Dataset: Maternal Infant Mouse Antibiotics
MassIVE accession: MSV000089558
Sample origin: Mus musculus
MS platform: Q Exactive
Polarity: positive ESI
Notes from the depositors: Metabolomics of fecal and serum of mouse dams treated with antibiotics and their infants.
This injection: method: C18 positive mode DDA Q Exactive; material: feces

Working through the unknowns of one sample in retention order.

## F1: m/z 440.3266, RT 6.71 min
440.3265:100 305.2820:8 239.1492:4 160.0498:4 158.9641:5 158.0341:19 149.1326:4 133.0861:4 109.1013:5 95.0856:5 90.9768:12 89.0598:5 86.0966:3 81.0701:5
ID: Low-mass fragments fit 149.1326 C11H17+, 133.0861 C6H13O3+, 109.1013 C8H13+, 95.0856 C7H11+, 89.0598 C4H9O2+, 86.0966 C5H12N+, 81.0701 C6H9+. Possible markers: 133.0861 (polyethylene glycol unit), 89.0598 (polyethylene glycol unit), 86.0966 (leucine or isoleucine immonium).

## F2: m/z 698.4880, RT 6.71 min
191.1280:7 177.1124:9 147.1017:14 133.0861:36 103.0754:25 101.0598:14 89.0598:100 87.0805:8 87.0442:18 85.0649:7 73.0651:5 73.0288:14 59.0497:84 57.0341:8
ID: Low-mass fragments fit 147.1017 C7H15O3+, 133.0861 C6H13O3+, 103.0754 C5H11O2+, 101.0598 C5H9O2+, 89.0598 C4H9O2+, 87.0805 C5H11O+, 87.0442 C4H7O2+, 85.0649 C5H9O+, 73.0651 C4H9O+, 73.0288 C3H5O2+, 59.0497 C3H7O+, 57.0341 C3H5O+. Possible markers: 133.0861 (polyethylene glycol unit), 89.0598 (polyethylene glycol unit).

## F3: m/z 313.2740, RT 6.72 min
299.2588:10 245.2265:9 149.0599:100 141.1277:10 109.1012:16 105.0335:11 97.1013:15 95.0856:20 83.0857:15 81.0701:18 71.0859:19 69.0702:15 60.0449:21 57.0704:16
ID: The ion is C19H37O3+. Likely class: Fatty Acyls. Estimated probability 1.00.
Peaks:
57.0704 C4H9+
69.0702 C5H9+
71.0859 C5H11+
81.0701 C6H9+
83.0857 C6H11+
95.0856 C7H11+
97.1013 C7H13+
109.1012 C8H13+
141.1277 C9H17O+ loss of C10H20O2
245.2265 C18H29+ loss of CH8O3
299.2588 C18H35O3+ loss of CH2

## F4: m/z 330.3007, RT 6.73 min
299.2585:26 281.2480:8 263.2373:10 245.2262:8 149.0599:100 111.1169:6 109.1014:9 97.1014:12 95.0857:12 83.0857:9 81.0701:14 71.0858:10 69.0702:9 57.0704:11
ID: The ion is C19H40NO3+.

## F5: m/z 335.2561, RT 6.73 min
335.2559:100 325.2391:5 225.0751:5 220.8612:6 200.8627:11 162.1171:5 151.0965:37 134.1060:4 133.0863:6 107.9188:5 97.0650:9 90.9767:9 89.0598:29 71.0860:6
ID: The ion is C19H36NaO3+. This ion alone may not settle the call.

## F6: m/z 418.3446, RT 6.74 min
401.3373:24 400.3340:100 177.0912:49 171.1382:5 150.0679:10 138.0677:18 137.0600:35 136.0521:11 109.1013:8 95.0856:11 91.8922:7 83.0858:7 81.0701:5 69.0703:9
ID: Mass differences fit H2O to 400.3340. Low-mass fragments fit 137.0600 C8H9O2+, 109.1013 C8H13+, 95.0856 C7H11+, 83.0858 C6H11+, 69.0703 C5H9+. Formula candidates: C23H49NO3P+ (score 0.21, explains 87%).

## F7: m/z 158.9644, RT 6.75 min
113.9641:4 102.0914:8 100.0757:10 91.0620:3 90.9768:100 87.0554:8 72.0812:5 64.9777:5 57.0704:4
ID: Likely inorganic or metal-containing ion. Estimated probability 0.80.

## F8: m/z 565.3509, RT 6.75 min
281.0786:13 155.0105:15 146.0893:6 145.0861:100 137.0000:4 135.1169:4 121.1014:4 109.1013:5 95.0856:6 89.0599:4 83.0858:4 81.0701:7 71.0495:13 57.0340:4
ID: Best ion formula, uncertain: C28H54O9P+.
Peaks:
57.0340 C3H5O+
71.0495 C4H7O+
81.0701 C6H9+
83.0858 C6H11+
89.0599 C4H9O2+
95.0856 C7H11+
109.1013 C8H13+
121.1014 C9H13+
137.0000 C3H6O4P+
145.0861 C7H13O3+
155.0105 C3H8O5P+
281.0786 C10H18O7P+

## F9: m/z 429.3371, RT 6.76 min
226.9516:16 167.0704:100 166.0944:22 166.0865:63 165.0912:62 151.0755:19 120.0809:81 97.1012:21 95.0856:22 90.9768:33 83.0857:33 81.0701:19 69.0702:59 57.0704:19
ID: Low-mass fragments fit 167.0704 C9H11O3+, 166.0865 C9H12NO2+, 165.0912 C10H13O2+, 120.0809 C8H10N+, 97.1012 C7H13+, 95.0856 C7H11+, 83.0857 C6H11+, 81.0701 C6H9+, 69.0702 C5H9+, 57.0704 C4H9+. Possible markers: 120.0809 (phenylalanine immonium).

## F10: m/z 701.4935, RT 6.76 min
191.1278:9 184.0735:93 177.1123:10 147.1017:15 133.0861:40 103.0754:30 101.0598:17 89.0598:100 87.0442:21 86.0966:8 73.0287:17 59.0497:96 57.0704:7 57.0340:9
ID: Best ion formula, uncertain: C36H72NNaO8P+. What was isolated is the M+1 isotope of that ion. Estimated probability 0.62.

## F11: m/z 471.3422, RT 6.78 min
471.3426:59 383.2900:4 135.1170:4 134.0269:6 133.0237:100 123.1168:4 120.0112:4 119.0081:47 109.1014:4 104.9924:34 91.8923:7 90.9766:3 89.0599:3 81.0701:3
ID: Formula candidates: C27H52O2PS+ (score 0.13, explains 69%).

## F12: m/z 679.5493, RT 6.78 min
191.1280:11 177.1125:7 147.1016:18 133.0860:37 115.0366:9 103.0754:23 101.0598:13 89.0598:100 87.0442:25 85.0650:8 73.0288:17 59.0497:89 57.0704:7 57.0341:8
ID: Best ion formula, uncertain: C39H76NaO7+. This ion alone may not settle the call. Estimated probability 0.77.
Peaks:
57.0341 C3H5O+
57.0704 C4H9+
59.0497 C3H7O+
73.0288 C3H5O2+
85.0650 C5H9O+
87.0442 C4H7O2+
101.0598 C5H9O2+
103.0754 C5H11O2+
115.0366 C3H8NaO3+
147.1016 C7H15O3+
191.1280 C9H19O4+

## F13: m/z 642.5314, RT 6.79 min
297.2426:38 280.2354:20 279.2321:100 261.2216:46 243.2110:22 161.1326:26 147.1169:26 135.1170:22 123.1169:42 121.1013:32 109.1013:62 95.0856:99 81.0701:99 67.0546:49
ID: Best ion formula, uncertain: C37H72NO7+. Estimated probability 0.52.
Peaks:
67.0546 C5H7+
81.0701 C6H9+
95.0856 C7H11+
109.1013 C8H13+
121.1013 C9H13+
123.1169 C9H15+
135.1170 C10H15+
147.1169 C11H15+
161.1326 C12H17+
243.2110 C18H27+
261.2216 C18H29O+
279.2321 C18H31O2+
297.2426 C18H33O3+

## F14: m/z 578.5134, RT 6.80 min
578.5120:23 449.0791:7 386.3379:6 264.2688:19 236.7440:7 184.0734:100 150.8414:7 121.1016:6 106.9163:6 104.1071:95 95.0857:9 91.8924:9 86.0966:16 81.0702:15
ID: Low-mass fragments fit 121.1016 C9H13+, 104.1071 C5H14NO+, 95.0857 C7H11+, 86.0966 C5H12N+, 81.0702 C6H9+. Possible markers: 104.1071 (choline).

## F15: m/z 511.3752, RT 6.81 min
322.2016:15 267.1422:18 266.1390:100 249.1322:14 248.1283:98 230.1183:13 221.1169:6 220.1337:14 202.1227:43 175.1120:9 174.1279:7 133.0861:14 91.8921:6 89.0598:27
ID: Best ion formula, uncertain: C28H51N2O6+. This ion alone may not settle the call. Estimated probability 0.59.
Peaks:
174.1279 C12H16N+
175.1120 C12H15O+
202.1227 C13H16NO+
220.1337 C13H18NO2+
221.1169 C13H17O3+
230.1183 C14H16NO2+
248.1283 C14H18NO3+
266.1390 C14H20NO4+
322.2016 C18H28NO4+ loss of C10H23NO2

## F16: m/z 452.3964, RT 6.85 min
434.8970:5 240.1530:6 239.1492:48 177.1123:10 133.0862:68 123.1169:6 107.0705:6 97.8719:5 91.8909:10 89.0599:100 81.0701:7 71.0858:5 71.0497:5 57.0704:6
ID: [M+NH4]+ of C24H50O6; probably CCCCCCCCCCCCCCOCCOCCOCCOCCOCCO or a near isomer. Likely class: Organooxygen compounds. Estimated probability 0.73.
Ranked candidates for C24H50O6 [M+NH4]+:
CCCCCCCCCCCCCCOCCOCCOCCOCCOCCO: 0.73
none of these: 0.27
Peaks:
57.0704 C4H9+
71.0497 C4H7O+
71.0858 C5H11+
81.0701 C6H9+
107.0705 C4H11O3+
123.1169 C9H15+
239.1492 C10H23O6+

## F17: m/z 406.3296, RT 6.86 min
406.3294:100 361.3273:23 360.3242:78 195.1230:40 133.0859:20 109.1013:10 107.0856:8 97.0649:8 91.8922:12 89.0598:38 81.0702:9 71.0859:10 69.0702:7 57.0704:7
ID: Best ion formula, uncertain: C23H45NNaO3+. Estimated probability 0.59.
Peaks:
57.0704 C4H9+
69.0702 C5H9+
71.0859 C5H11+
81.0702 C6H9+
97.0649 C6H9O+
107.0856 C8H11+
109.1013 C8H13+
360.3242 C22H43NNaO+ loss of CH2O2
406.3294 C23H45NNaO3+ (precursor)

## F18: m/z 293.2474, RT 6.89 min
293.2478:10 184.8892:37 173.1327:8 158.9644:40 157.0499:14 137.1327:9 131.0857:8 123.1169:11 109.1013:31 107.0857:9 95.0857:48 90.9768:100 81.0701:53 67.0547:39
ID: The ion is C19H33O2+.

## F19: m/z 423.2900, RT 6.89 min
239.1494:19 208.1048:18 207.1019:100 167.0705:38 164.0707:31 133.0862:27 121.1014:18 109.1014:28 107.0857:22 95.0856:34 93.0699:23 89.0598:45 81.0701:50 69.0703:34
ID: Best ion formula, uncertain: C28H39O3+. Estimated probability 0.54.
Peaks:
69.0703 C5H9+
81.0701 C6H9+
93.0699 C7H9+
95.0856 C7H11+
107.0857 C8H11+
109.1014 C8H13+
121.1014 C9H13+
167.0705 C9H11O3+
207.1019 C12H15O3+

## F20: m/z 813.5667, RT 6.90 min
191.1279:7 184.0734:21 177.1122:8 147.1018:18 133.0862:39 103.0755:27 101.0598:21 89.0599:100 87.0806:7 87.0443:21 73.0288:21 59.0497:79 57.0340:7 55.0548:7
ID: Low-mass fragments fit 147.1018 C7H15O3+, 133.0862 C6H13O3+, 103.0755 C5H11O2+, 101.0598 C5H9O2+, 89.0599 C4H9O2+, 87.0806 C5H11O+, 87.0443 C4H7O2+, 73.0288 C3H5O2+, 59.0497 C3H7O+, 57.0340 C3H5O+, 55.0548 C4H7+. Possible markers: 133.0862 (polyethylene glycol unit), 89.0599 (polyethylene glycol unit).

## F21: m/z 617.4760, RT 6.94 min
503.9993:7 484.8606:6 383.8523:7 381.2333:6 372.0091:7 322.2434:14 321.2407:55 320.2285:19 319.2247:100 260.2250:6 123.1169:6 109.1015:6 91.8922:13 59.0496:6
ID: Likely formula C36H66O6 ([M+Na]+, ion C36H66NaO6+). Estimated probability 0.74.
Peaks:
59.0496 C3H7O+
109.1015 C8H13+
123.1169 C9H15+
319.2247 C18H32NaO3+
321.2407 C18H34NaO3+

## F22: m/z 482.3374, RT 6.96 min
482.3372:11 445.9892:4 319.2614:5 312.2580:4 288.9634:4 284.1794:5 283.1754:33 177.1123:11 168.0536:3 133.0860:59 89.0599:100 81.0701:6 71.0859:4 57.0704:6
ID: Low-mass fragments fit 133.0860 C6H13O3+, 89.0599 C4H9O2+, 81.0701 C6H9+, 57.0704 C4H9+. Possible markers: 133.0860 (polyethylene glycol unit), 89.0599 (polyethylene glycol unit).

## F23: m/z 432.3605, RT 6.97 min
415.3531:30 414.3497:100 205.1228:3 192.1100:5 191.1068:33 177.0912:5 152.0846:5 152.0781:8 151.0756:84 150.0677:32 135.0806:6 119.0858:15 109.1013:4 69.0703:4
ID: Mass differences fit H2O to 414.3497. Low-mass fragments fit 151.0756 C9H11O2+, 135.0806 C9H11O+, 119.0858 C9H11+. Formula candidates: C24H51NO3P+ (score 0.16, explains 78%).

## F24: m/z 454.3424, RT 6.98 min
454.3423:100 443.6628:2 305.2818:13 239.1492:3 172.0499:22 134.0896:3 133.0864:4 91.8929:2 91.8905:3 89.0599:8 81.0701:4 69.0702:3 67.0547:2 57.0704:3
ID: Low-mass fragments fit 133.0864 C6H13O3+, 89.0599 C4H9O2+, 81.0701 C6H9+, 69.0702 C5H9+, 67.0547 C5H7+, 57.0704 C4H9+. Possible markers: 133.0864 (polyethylene glycol unit), 89.0599 (polyethylene glycol unit).

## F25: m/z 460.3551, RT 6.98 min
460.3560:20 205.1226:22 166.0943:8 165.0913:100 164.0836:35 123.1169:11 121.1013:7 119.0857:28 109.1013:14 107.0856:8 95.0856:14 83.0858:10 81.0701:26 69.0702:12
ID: Formula candidates: C25H51NO4P+ (score 0.70, explains 93%); C27H46N3O3+ (score 0.23, explains 93%). The first would be C25H50NO4P as [M+H]+. Under C25H51NO4P+: main product ions: 123.1169 C9H15+, 121.1013 C9H13+, 119.0857 C9H11+, 109.1013 C8H13+, 107.0856 C8H11+, 95.0856 C7H11+, 83.0858 C6H11+, 81.0701 C6H9+, 69.0702 C5H9+.

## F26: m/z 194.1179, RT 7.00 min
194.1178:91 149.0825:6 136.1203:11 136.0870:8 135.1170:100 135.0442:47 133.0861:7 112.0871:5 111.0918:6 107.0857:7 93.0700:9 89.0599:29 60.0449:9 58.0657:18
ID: Best ion formula, uncertain: C11H16NO2+. A better scan would help confirm this. Estimated probability 0.78.
Ranked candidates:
(3-carboxyphenyl)methyl-trimethylazanium, C[N+](C)(C)Cc1cccc(C(=O)O)c1 as [M]+: 0.24
(4-carboxyphenyl)methyl-trimethylazanium, C[N+](C)(C)Cc1ccc(C(=O)O)cc1 as [M]+: 0.13
1,3-Benzodioxolylbutanamine, CCC(N)Cc1ccc2c(c1)OCO2 as [M+H]+: 0.05
none of these: 0.58
Peaks:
58.0657 C3H8N+ loss of C8H8O2
60.0449 C2H6NO+ loss of C9H10O
93.0700 C7H9+ loss of C4H7NO2
107.0857 C8H11+ loss of C3H5NO2
135.0442 C8H7O2+ loss of C3H9N
135.1170 C10H15+ loss of CHNO2
194.1178 C11H16NO2+ (precursor)

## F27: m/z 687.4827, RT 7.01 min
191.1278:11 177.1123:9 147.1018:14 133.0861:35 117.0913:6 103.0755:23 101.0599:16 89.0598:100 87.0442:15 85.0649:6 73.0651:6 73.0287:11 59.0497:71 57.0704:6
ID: Low-mass fragments fit 147.1018 C7H15O3+, 133.0861 C6H13O3+, 117.0913 C6H13O2+, 103.0755 C5H11O2+, 101.0599 C5H9O2+, 89.0598 C4H9O2+, 87.0442 C4H7O2+, 85.0649 C5H9O+, 73.0651 C4H9O+, 73.0287 C3H5O2+, 59.0497 C3H7O+, 57.0704 C4H9+. Possible markers: 133.0861 (polyethylene glycol unit), 89.0598 (polyethylene glycol unit).

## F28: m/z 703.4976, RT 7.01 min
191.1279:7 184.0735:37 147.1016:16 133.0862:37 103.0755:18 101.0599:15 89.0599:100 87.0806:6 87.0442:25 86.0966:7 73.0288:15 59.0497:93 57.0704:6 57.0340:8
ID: Low-mass fragments fit 147.1016 C7H15O3+, 133.0862 C6H13O3+, 103.0755 C5H11O2+, 101.0599 C5H9O2+, 89.0599 C4H9O2+, 87.0806 C5H11O+, 87.0442 C4H7O2+, 86.0966 C5H12N+, 73.0288 C3H5O2+, 59.0497 C3H7O+, 57.0704 C4H9+, 57.0340 C3H5O+. Possible markers: 133.0862 (polyethylene glycol unit), 89.0599 (polyethylene glycol unit).

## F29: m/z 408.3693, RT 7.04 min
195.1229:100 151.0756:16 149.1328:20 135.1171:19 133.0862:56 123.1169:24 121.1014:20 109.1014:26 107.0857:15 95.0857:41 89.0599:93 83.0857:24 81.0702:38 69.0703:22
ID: [M+NH4]+ of C22H46O5; a weak lead is 2-[2-[2-(2-tetradecoxyethoxy)ethoxy]ethoxy]ethanol, CCCCCCCCCCCCCCOCCOCCOCCOCCO or something close to it. Likely class: Organooxygen compounds. A better scan would help confirm this. Estimated probability 0.59.
Ranked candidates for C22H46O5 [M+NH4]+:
2-[2-[2-(2-tetradecoxyethoxy)ethoxy]ethoxy]ethanol, CCCCCCCCCCCCCCOCCOCCOCCOCCO: 0.59
none of these: 0.41
Peaks:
69.0703 C5H9+
81.0702 C6H9+
83.0857 C6H11+
95.0857 C7H11+
107.0857 C8H11+
109.1014 C8H13+
121.1014 C9H13+
123.1169 C9H15+
135.1171 C10H15+
149.1328 C11H17+
195.1229 C8H19O5+
